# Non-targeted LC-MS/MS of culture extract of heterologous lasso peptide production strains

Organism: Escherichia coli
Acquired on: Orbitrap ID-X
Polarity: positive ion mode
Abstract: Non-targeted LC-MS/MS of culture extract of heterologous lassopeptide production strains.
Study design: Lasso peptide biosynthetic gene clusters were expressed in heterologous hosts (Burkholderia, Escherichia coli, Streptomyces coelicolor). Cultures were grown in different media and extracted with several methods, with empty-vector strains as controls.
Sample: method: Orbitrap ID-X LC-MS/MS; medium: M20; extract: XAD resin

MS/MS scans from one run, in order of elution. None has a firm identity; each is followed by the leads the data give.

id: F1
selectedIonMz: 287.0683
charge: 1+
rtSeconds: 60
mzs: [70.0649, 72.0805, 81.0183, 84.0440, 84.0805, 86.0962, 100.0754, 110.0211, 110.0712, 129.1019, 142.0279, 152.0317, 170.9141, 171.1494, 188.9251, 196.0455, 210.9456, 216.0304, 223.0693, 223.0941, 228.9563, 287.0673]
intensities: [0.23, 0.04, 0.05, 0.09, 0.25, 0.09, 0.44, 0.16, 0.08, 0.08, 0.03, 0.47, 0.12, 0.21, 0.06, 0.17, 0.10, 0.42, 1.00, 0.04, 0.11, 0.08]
ion: ["C4H8N+", "C4H10N+", "CH5O4+", "C4H6NO+", "C5H10N+", "C5H12N+", "C5H10NO+", "C3H5NNaO2+", null, "C6H13N2O+", null, "C5H7NNaO3+", null, null, null, null, null, "C6H11NNaO4S+", "C8H12N2NaO4+", null, null, "C9H16N2NaO5S+ precursor"]
Interpretation: Tentative composition C9H16N2NaO5S+. This ion alone may not settle the call. Confidence 0.83.

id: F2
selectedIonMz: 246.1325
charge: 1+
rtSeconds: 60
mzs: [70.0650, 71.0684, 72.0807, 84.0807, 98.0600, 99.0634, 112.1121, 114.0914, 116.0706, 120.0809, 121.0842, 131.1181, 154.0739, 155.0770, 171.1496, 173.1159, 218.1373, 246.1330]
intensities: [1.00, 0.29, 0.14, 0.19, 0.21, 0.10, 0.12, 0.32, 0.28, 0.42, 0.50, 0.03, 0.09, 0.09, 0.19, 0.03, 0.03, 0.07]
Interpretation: Tentative composition C14H17N2O2+. What was isolated is the M+1 isotope of that ion. Confidence 0.75.

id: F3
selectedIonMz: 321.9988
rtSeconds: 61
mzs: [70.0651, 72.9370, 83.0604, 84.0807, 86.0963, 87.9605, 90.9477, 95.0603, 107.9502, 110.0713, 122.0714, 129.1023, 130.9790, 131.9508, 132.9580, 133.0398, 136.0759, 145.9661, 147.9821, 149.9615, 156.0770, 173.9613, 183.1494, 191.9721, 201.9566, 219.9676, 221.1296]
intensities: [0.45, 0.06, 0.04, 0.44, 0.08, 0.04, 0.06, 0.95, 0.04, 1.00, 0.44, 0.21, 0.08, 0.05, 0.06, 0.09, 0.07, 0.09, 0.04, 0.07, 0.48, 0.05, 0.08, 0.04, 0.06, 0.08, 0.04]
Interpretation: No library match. No formula scored well. Fragments with one fitting formula: 110.0713 C5H8N3+, 95.0603 C5H7N2+, 86.0963 C5H12N+, 84.0807 C5H10N+, 70.0651 C4H8N+. Often a marker: 110.0713 (histidine immonium), 84.0807 (lysine or pipecolate immonium), 70.0651 (proline immonium); isomers are possible.

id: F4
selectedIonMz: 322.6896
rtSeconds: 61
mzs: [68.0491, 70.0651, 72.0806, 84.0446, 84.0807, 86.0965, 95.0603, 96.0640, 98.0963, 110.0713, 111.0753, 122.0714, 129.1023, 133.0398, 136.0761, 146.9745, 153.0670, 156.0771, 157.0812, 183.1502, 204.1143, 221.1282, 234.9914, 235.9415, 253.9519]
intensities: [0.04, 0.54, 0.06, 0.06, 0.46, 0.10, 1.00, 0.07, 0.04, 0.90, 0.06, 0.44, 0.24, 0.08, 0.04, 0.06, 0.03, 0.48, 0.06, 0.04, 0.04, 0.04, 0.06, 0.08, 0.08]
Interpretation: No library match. No formula scored well. Fragments with one fitting formula: 122.0714 C6H8N3+, 110.0713 C5H8N3+, 95.0603 C5H7N2+, 86.0965 C5H12N+, 84.0807 C5H10N+, 84.0446 C4H6NO+, 72.0806 C4H10N+, 70.0651 C4H8N+. Often a marker: 110.0713 (histidine immonium), 84.0807 (lysine or pipecolate immonium), 70.0651 (proline immonium); isomers are possible.

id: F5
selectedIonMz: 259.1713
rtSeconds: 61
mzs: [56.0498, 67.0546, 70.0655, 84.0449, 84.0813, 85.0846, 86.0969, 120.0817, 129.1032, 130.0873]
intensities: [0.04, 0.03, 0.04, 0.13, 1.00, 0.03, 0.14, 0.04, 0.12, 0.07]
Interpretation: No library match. No formula scored well.

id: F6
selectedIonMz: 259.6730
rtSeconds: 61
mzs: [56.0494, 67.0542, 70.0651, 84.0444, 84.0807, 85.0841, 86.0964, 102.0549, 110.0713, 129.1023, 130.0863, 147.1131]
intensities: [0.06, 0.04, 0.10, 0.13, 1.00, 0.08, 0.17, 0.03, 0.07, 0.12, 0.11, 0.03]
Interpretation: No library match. No formula scored well. Fragments with one fitting formula: 56.0494 C3H6N+.

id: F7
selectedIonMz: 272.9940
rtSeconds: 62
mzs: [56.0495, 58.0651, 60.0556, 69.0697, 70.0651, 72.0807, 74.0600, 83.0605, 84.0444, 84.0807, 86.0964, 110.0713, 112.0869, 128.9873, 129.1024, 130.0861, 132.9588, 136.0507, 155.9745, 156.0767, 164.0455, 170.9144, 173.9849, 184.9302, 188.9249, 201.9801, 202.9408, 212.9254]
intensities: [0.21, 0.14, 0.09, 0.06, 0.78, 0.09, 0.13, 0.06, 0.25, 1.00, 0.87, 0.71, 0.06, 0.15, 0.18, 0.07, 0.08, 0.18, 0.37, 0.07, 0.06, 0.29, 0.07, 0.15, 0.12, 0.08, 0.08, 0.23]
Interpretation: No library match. No formula scored well. Fragments with one fitting formula: 72.0807 C4H10N+, 70.0651 C4H8N+, 69.0697 C5H9+, 58.0651 C3H8N+, 56.0495 C3H6N+. Often a marker: 70.0651 (proline immonium); isomers are possible.

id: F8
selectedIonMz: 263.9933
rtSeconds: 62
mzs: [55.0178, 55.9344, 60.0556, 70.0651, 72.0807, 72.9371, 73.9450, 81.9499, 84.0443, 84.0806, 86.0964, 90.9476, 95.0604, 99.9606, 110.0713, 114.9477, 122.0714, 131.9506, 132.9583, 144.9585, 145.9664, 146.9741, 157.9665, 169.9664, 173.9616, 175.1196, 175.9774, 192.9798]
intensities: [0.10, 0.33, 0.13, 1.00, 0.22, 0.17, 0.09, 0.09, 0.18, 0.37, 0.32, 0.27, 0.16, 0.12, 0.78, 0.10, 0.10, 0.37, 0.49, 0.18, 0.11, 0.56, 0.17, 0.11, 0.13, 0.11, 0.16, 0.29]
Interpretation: Likely inorganic or metal-containing ion. Confidence 0.80.

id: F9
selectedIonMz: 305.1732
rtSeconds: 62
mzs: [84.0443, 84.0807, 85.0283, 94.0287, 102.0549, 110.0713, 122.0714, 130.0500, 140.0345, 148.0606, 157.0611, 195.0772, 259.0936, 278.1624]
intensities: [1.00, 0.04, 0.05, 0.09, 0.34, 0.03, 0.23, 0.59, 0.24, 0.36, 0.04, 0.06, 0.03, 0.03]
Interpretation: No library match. No formula scored well. Fragments with one fitting formula: 122.0714 C6H8N3+, 102.0549 C4H8NO2+, 94.0287 C5H4NO+, 84.0443 C4H6NO+. Often a marker: 84.0443 (glutamate or glutamine fragment); isomers are possible.

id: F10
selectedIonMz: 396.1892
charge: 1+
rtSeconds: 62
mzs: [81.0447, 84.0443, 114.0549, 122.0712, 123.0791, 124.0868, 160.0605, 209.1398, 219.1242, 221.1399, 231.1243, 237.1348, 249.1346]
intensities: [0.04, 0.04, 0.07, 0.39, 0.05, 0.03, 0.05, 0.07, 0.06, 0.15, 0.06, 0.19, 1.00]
ion: [null, "C4H6NO+", "C5H8NO2+", "C6H8N3+", null, null, "C6H10NO4+", "C10H17N4O+", "C11H15N4O+", "C11H17N4O+", "C12H15N4O+", "C11H17N4O2+", "C12H17N4O2+"]
Interpretation: Tentative composition C17H26N5O6+. This ion alone may not settle the call. Confidence 0.59.

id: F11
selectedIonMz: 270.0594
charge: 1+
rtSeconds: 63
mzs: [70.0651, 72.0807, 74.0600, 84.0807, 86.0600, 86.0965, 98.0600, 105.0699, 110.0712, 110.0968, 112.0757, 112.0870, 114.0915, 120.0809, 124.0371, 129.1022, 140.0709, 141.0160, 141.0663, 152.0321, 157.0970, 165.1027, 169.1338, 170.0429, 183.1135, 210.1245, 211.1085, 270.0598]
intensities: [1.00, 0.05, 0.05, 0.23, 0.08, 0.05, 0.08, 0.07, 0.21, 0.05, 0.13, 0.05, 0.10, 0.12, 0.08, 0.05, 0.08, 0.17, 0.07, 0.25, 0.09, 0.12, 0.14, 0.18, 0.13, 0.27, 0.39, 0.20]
ion: ["C4H8N+", "C4H10N+", "C3H8NO+", "C5H10N+", "C4H8NO+", "C5H12N+", "C5H8NO+", "C8H9+", null, null, "C6H10NO+", null, "C6H12NO+", null, "C4H7NNaO2+", null, "C7H10NO2+", "C4H6NaO4+", null, "C5H7NNaO3+", null, null, null, "C5H9NNaO4+", null, null, null, "C9H13NNaO7+ precursor"]
Interpretation: Tentative composition C9H13NNaO7+. This ion alone may not settle the call. Confidence 0.73.

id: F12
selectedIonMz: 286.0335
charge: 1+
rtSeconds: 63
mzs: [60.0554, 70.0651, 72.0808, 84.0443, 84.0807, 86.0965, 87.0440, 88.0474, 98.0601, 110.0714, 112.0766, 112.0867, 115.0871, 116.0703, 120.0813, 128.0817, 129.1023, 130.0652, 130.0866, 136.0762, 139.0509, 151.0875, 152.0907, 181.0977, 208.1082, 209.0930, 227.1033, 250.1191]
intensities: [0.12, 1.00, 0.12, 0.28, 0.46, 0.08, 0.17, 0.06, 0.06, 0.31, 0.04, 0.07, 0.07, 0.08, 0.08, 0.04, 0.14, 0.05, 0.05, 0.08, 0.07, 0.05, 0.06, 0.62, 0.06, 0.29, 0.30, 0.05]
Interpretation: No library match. No formula scored well. Fragments with one fitting formula: 130.0866 C6H12NO2+, 130.0652 C9H8N+, 116.0703 C5H10NO2+, 110.0714 C5H8N3+, 98.0601 C5H8NO+, 87.0440 C4H7O2+, 84.0807 C5H10N+, 84.0443 C4H6NO+, 72.0808 C4H10N+, 70.0651 C4H8N+. Often a marker: 110.0714 (histidine immonium), 84.0807 (lysine or pipecolate immonium), 84.0443 (glutamate or glutamine fragment); isomers are possible.

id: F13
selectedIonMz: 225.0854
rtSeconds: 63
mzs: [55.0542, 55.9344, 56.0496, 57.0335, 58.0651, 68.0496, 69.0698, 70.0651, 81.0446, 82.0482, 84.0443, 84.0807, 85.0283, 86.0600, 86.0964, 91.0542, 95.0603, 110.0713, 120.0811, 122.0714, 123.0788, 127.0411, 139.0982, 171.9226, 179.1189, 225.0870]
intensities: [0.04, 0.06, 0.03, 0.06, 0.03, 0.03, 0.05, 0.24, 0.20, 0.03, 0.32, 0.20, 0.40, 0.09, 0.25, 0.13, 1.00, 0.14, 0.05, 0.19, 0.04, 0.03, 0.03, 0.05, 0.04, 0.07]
ion: [null, null, null, "C3H5O+", null, null, "C5H9+", "C4H8N+", "C4H5N2+", null, "C4H6NO+", "C5H10N+", "C4H5O2+", "C4H8NO+", null, "C7H7+", "C5H7N2+", null, "C8H10N+", null, null, null, null, null, null, "C10H13N2O4+ precursor"]
Interpretation: Tentative composition C10H13N2O4+. Confidence 0.83.

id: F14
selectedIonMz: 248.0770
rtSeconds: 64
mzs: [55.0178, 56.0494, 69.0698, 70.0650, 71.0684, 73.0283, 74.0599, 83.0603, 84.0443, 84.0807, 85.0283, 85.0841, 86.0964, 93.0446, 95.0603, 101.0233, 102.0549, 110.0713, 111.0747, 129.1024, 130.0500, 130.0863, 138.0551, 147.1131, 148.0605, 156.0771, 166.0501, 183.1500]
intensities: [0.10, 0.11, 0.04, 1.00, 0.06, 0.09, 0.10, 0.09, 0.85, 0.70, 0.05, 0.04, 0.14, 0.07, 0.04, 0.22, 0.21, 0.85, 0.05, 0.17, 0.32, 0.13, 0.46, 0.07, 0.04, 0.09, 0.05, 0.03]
ion: ["C3H3O+", "C3H6N+", "C5H9+", "C4H8N+", null, "C3H5O2+", "C3H8NO+", null, "C4H6NO+", "C5H10N+", "C4H5O2+", null, "C5H12N+", null, null, "C4H5O3+", "C4H8NO2+", null, null, null, "C5H8NO3+", "C6H12NO2+", "C7H8NO2+", null, null, null, "C8H8NO3+", null]
Interpretation: Tentatively N(2)-Succinylglutamate, O=C(O)CCC(=O)NC(CCC(=O)O)C(=O)O or a related isomer (C9H13NO7, [M+H]+). Likely class: Carboxylic acids and derivatives. Confidence 0.50.
Possible structures for C9H13NO7 [M+H]+ (probability): N(2)-Succinylglutamate, O=C(O)CCC(=O)NC(CCC(=O)O)C(=O)O, p=37%; something else, p=63%

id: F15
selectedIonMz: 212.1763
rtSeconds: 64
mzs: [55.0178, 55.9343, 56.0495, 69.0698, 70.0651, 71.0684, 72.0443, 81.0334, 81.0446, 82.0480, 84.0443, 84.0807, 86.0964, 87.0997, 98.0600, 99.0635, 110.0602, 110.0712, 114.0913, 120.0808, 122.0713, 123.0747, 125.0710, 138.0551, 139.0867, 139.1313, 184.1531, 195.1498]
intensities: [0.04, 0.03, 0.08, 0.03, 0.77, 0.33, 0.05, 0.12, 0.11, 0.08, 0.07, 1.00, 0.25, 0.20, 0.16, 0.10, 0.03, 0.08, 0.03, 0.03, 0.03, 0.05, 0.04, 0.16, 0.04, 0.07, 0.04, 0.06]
ion: ["C3H3O+", null, "C3H6N+", null, "C4H8N+", null, "C3H6NO+", "C5H5O+", "C4H5N2+", null, "C4H6NO+", "C5H10N+", "C5H12N+", null, "C5H8NO+", null, null, "C5H8N3+", null, null, null, null, null, null, null, null, null, "C11H19N2O+"]
Interpretation: Tentative composition C11H22N3O+. This ion alone may not settle the call. Confidence 0.75.

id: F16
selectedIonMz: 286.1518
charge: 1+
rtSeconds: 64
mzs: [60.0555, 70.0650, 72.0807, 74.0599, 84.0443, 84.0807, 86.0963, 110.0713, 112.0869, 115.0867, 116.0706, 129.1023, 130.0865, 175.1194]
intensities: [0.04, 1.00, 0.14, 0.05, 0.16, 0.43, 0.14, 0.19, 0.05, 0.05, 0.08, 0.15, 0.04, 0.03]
ion: [null, "C4H8N+", "C4H10N+", "C3H8NO+", "C4H6NO+", "C5H10N+", "C5H12N+", "C5H8N3+", "C5H10N3+", "C5H11N2O+", "C5H10NO2+", "C6H13N2O+", null, null]
Interpretation: Likely formula C11H19N5O4 ([M+H]+, ion C11H20N5O4+). This scan alone may not settle the call. Confidence 0.83.
Possible structures for C11H19N5O4 [M+H]+ (probability): NC(N)=NCCCC(NC(=O)C1CCC(=O)N1)C(=O)O, p=14%; something else, p=86%

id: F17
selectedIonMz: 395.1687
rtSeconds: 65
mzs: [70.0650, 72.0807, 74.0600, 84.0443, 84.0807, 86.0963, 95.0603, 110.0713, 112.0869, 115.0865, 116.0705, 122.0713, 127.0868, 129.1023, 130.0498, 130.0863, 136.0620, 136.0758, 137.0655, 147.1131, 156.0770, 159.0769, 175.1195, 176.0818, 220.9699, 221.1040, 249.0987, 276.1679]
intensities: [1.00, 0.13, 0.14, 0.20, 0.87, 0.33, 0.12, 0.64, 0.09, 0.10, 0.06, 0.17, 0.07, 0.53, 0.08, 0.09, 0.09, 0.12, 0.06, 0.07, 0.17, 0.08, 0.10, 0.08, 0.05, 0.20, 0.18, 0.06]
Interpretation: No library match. Candidate ion formulas, none certain: C16H23N6O6+ 0.14. Fragments with one fitting formula: 159.0769 C6H11N2O3+, 156.0770 C6H10N3O2+, 147.1131 C6H15N2O2+, 136.0758 C8H10NO+, 136.0620 C5H6N5+, 130.0863 C6H12NO2+, 130.0498 C5H8NO3+, 129.1023 C6H13N2O+, 127.0868 C6H11N2O+, 122.0713 C6H8N3+, 116.0705 C5H10NO2+, 115.0865 C5H11N2O+, 112.0869 C5H10N3+, 110.0713 C5H8N3+, 95.0603 C5H7N2+, 86.0963 C5H12N+, 84.0807 C5H10N+, 84.0443 C4H6NO+, 74.0600 C3H8NO+, 72.0807 C4H10N+, 70.0650 C4H8N+. Often a marker: 110.0713 (histidine immonium), 86.0963 (leucine or isoleucine immonium), 84.0807 (lysine or pipecolate immonium); isomers are possible.

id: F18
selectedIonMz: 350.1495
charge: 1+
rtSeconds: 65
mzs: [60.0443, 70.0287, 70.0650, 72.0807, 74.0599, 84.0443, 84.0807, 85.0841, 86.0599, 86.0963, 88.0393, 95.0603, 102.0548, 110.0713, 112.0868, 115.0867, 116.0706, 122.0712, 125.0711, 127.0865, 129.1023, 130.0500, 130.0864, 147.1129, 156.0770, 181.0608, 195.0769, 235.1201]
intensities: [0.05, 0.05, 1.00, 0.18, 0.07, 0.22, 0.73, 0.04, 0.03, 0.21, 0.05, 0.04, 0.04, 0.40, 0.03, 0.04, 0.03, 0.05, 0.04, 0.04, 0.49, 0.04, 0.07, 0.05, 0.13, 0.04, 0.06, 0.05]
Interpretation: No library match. No formula scored well. Fragments with one fitting formula: 156.0770 C6H10N3O2+, 130.0864 C6H12NO2+, 129.1023 C6H13N2O+, 110.0713 C5H8N3+, 88.0393 C3H6NO2+, 86.0963 C5H12N+, 84.0807 C5H10N+, 84.0443 C4H6NO+, 74.0599 C3H8NO+, 72.0807 C4H10N+, 70.0650 C4H8N+, 70.0287 C3H4NO+, 60.0443 C2H6NO+. Often a marker: 110.0713 (histidine immonium), 86.0963 (leucine or isoleucine immonium), 84.0807 (lysine or pipecolate immonium); isomers are possible.

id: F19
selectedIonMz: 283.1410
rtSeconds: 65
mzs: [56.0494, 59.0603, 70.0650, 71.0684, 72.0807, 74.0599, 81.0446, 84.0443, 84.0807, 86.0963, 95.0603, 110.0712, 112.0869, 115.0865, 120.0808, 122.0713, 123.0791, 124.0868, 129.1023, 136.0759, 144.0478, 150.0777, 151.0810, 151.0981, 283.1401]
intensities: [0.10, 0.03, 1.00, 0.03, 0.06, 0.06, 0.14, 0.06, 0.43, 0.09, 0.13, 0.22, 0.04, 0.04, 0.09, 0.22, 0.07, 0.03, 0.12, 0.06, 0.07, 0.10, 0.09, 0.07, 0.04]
ion: ["C3H6N+", null, "C4H8N+", null, "C4H10N+", "C3H8NO+", "C4H5N2+", "C4H6NO+", "C5H10N+", "C5H12N+", "C5H7N2+", "C5H8N3+", null, null, "C8H10N+", "C6H8N3+", null, null, "C6H13N2O+", "C8H10NO+", null, null, null, "C7H11N4+", "C12H19N4O4+ precursor"]
Interpretation: Tentative composition C12H19N4O4+. This ion alone may not settle the call. Confidence 0.88.
